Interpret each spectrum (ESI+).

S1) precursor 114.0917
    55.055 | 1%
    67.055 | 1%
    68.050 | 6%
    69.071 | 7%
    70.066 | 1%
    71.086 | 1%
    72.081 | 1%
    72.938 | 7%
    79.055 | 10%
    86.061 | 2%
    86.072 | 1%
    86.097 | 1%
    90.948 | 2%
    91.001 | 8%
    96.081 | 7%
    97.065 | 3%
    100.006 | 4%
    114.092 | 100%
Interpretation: [M+H]+ of C6H11NO; best candidate, uncertain: Caprolactam, OC1=NCCCCC1. Estimated probability 0.66. RT = 276 s.
Ranked candidates: Caprolactam, OC1=NCCCCC1 as [M+H]+ 66% | Aminocaproic acid, NCCCCCC(=O)O as [M+H-H2O]+ 4% | not listed 30%
Annotated peaks: 55.055: C4H7+ loss of C2H5NO | 67.055: C5H7+ loss of CH5NO | 68.050: C4H6N+ loss of C2H6O | 69.071: C5H9+ loss of CH3NO | 70.066: C4H8N+ loss of C2H4O | 71.086: C5H11+ loss of HNCO | 72.081: C4H10N+ loss of C2H2O | 79.055: C6H7+ loss of H2O + NH3 | 86.061: C4H8NO+ loss of C2H4 | 86.097: C5H12N+ loss of CO | 96.081: C6H10N+ loss of H2O | 97.065: C6H9O+ loss of NH3 | 114.092: C6H12NO+ precursor

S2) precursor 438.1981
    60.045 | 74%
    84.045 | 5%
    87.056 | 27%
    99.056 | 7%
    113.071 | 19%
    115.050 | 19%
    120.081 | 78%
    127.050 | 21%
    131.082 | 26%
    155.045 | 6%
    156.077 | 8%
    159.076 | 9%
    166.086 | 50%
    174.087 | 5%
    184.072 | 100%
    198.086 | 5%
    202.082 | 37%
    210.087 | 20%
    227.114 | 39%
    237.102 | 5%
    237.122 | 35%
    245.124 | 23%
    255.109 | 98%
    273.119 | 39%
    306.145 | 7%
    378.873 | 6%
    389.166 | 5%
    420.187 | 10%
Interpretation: Low-mass fragments fit 174.087 C6H12N3O3+, 159.076 C6H11N2O3+, 156.077 C6H10N3O2+, 155.045 C6H7N2O3+, 131.082 C5H11N2O2+, 127.050 C5H7N2O2+, 120.081 C8H10N+, 115.050 C4H7N2O2+, 113.071 C5H9N2O+, 99.056 C4H7N2O+, 87.056 C3H7N2O+, 84.045 C4H6NO+, 60.045 C2H6NO+. Commonly read as 120.081 (phenylalanine immonium), though other structures fit. Candidate ion formulas, none certain: C19H28N5O7+ 0.41. RT = 114 s

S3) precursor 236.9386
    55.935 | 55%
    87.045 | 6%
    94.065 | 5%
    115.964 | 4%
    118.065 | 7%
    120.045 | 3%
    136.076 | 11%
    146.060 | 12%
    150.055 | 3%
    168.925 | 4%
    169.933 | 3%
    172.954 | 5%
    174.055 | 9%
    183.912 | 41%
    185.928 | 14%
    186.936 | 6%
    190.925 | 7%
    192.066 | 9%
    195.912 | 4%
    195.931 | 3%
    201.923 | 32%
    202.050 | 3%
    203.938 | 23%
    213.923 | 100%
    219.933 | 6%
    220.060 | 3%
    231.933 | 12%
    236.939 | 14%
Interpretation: Likely inorganic or metal-containing ion. Estimated probability 0.80. RT = 43 s

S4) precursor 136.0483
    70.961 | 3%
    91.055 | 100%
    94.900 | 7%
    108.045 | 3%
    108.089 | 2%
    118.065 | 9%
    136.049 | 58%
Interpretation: No annotation. RT = 18 s

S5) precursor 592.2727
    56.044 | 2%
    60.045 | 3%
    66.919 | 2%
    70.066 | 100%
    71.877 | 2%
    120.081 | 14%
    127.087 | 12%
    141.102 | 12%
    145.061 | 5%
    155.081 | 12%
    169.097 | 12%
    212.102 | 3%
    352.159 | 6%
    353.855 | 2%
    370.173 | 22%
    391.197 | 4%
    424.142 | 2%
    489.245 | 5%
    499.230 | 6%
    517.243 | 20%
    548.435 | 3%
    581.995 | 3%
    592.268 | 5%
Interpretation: Neutral losses: C2H5NO2 to 517.243. Low-mass fragments fit 145.061 C5H9N2O3+, 120.081 C8H10N+, 70.066 C4H8N+. Commonly read as 70.066 (proline immonium), though other structures fit. RT = 166 s

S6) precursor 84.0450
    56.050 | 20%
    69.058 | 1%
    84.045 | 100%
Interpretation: C4H6NO+; most likely C4H5NO as [M+H]+. No structure assigned. Estimated probability 0.80. RT = 220 s.
Annotated peaks: 56.050: C3H6N+ loss of CO | 84.045: C4H6NO+ precursor

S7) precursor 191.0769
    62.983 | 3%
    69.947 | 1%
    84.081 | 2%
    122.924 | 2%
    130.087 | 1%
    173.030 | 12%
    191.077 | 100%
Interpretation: No confident match or formula. RT = 16 s

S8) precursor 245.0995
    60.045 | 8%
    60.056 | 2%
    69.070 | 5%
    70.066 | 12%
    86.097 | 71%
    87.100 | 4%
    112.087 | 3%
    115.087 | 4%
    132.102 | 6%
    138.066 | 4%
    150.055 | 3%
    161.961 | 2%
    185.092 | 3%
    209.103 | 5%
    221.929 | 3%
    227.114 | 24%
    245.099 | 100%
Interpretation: Low-mass fragments fit 138.066 C6H8N3O+, 115.087 C5H11N2O+, 86.097 C5H12N+, 70.066 C4H8N+, 69.070 C5H9+. Commonly read as 86.097 (leucine or isoleucine immonium), 70.066 (proline immonium), though other structures fit. RT = 136 s

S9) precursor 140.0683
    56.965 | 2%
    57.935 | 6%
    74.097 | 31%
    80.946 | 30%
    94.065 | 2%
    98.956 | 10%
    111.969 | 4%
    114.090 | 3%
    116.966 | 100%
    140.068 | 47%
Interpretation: Likely inorganic or metal-containing ion. Estimated probability 0.80. RT = 146 s

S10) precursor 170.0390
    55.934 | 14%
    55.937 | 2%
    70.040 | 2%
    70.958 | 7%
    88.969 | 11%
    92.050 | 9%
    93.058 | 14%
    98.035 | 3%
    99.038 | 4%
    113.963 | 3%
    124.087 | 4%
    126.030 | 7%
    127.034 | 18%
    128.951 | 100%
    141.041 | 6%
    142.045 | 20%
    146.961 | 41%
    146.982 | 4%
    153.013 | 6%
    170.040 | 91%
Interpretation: Probably not a sample metabolite as such: iron adduct ion, FeC7H14O+. Estimated probability 0.81. RT = 27 s

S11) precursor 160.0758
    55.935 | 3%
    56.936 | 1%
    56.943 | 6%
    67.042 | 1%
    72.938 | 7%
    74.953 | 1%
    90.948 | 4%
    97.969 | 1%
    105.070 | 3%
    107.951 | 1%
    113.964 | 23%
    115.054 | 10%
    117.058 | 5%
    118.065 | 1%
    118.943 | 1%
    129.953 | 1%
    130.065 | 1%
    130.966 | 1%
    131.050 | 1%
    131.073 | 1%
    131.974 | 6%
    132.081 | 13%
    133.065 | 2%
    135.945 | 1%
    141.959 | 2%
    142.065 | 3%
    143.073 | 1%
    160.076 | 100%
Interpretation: Composition C10H10NO+; not identified further. RT = 37 s

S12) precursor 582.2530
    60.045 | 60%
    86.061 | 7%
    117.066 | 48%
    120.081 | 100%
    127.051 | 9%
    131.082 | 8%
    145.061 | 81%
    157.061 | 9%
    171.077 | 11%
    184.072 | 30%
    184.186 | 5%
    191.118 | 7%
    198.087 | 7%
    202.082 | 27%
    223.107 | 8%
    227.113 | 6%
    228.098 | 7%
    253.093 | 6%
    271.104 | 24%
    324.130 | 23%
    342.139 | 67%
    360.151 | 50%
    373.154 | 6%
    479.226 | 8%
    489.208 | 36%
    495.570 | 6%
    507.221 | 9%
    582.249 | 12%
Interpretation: Low-mass fragments fit 171.077 C7H11N2O3+, 157.061 C6H9N2O3+, 145.061 C5H9N2O3+, 131.082 C5H11N2O2+, 127.051 C5H7N2O2+, 120.081 C8H10N+, 117.066 C4H9N2O2+, 86.061 C4H8NO+, 60.045 C2H6NO+. Commonly read as 120.081 (phenylalanine immonium), though other structures fit. RT = 108 s

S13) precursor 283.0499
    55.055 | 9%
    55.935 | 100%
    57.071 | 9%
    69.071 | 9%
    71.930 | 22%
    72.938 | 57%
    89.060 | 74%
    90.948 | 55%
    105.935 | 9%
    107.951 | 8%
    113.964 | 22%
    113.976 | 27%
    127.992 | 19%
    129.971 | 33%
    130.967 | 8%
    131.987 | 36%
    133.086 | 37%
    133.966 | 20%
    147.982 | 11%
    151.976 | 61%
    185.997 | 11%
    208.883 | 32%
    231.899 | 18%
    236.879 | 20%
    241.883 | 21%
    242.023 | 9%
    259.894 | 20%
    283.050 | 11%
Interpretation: Likely inorganic or metal-containing ion. Estimated probability 0.80. RT = 229 s

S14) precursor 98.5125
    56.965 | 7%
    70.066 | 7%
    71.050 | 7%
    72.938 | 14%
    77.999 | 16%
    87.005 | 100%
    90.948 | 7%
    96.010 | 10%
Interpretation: No confident match or formula. RT = 25 s

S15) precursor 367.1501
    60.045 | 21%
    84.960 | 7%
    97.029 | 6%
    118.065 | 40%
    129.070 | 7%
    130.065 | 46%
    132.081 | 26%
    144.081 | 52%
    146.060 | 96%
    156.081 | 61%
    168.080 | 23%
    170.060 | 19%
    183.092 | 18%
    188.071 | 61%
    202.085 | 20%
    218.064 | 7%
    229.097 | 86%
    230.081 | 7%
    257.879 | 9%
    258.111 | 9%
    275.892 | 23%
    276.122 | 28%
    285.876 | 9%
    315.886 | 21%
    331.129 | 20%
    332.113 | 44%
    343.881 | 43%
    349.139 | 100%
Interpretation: [M+H]+ of C17H22N2O7; best candidate, uncertain: 1-beta-D-Glucopyranosyl-L-tryptophan, NC(Cc1cn(C2OC(CO)C(O)C(O)C2O)c2ccccc12)C(=O)O. Estimated probability 0.67. RT = 71 s.
Ranked candidates for C17H22N2O7 [M+H]+: 1-beta-D-Glucopyranosyl-L-tryptophan, NC(Cc1cn(C2OC(CO)C(O)C(O)C2O)c2ccccc12)C(=O)O 67% | Tryptophan 2-C-mannoside, NC(Cc1c(C2OC(CO)C(O)C(O)C2O)[nH]c2ccccc12)C(=O)O 9% | not listed 24%
Annotated peaks: 60.045: C2H6NO+ | 97.029: C5H5O2+ | 118.065: C8H8N+ | 129.070: C10H9+ | 130.065: C9H8N+ | 132.081: C9H10N+ | 144.081: C10H10N+ | 146.060: C9H8NO+ | 156.081: C11H10N+ | 170.060: C11H8NO+ | 183.092: C12H11N2+ | 188.071: C11H10NO2+ | 229.097: C13H13N2O2+ | 331.129: C17H19N2O5+ loss of 2 H2O | 332.113: C17H18NO6+ loss of H2O + NH3 | 349.139: C17H21N2O6+ loss of H2O

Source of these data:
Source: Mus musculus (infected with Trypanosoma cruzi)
MS platform: Q Exactive
Treatment: vehicle
Method: polar C18, positive mode, Q Exactive
Latitude and longitude as deposited: 35.19 N, 97.44 W
Health: acute Chagas disease
Material: blood plasma
Extract: methanol (100%)
Title: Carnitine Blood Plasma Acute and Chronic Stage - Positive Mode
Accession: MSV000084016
